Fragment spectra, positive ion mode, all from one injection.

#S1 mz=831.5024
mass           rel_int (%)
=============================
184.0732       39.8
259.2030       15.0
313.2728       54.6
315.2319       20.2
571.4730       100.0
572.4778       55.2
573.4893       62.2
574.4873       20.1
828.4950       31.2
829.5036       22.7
Unassigned. RT 9.0 min.

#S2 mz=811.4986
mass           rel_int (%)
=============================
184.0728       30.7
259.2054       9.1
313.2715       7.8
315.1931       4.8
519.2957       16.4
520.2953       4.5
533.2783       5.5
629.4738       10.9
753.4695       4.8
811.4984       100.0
Unassigned. RT 9.2 min.

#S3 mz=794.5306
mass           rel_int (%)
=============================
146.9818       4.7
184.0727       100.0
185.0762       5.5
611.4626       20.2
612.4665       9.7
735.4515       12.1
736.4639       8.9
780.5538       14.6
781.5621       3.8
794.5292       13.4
Best ion formula, uncertain: C42H78NNaO9P+. Class: Glycerophospholipids. Another ion of the same compound would help confirm this. RT 9.4 min.
Peaks:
  146.9818 = C2H5NaO4P+
  794.5292 = precursor

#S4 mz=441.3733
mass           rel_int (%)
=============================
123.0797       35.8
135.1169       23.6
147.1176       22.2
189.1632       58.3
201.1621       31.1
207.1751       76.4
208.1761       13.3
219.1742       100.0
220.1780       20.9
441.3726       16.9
C30H49O2+; most likely C30H48O2 as [M+H]+. No structure assigned. RT 9.7 min.
Peaks:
  123.0797 = C8H11O+
  135.1169 = C10H15+
  147.1176 = C11H15+
  189.1632 = C14H21+
  207.1751 = C14H23O+
  219.1742 = C15H23O+
  441.3726 = precursor

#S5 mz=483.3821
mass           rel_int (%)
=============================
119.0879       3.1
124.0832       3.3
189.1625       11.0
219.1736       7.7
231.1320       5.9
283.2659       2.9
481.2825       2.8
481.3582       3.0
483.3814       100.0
The ion is C32H51O3+. This scan alone may not settle the call. RT 9.8 min.

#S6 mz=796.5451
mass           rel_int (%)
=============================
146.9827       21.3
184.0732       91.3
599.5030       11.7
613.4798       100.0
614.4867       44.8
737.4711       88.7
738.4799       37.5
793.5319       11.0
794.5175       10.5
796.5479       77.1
Best ion formula, uncertain: C42H80NNaO9P+. RT 9.8 min.
Peaks:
  737.4711 = C39H71NaO9P+ loss of C3H9N
  738.4799 = C39H72NaO9P+•
  796.5479 = precursor

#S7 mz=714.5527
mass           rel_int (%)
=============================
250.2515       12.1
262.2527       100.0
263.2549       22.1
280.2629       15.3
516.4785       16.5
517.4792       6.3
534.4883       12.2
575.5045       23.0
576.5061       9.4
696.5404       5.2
A weak lead: HexCer 34:2;O3, C40H75NO9, [M+H]+. RT 9.9 min.
Peaks:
  250.2515 = C17H32N+
  262.2527 = C18H32N+
  280.2629 = C18H34NO+
  516.4785 = C34H62NO2+
  534.4883 = C34H64NO3+
  575.5045 = C37H67O4+
  696.5404 = C40H74NO8+ loss of H2O

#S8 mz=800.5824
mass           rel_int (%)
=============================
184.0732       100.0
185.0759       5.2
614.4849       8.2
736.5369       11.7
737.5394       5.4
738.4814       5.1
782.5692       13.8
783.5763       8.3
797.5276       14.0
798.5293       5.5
Probably PC 36:3;O, C44H82NO9P, as [M+H]+. RT 10.0 min.
Peaks:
  184.0732 = C5H15NO4P+
  782.5692 = C44H81NO8P+ loss of H2O

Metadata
Source given for the study: food metagenome
Mass spectrometer: maXis
Preparation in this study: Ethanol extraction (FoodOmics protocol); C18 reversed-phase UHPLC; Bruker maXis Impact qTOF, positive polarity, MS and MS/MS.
Material: White tea
Extract: ethanol
Method: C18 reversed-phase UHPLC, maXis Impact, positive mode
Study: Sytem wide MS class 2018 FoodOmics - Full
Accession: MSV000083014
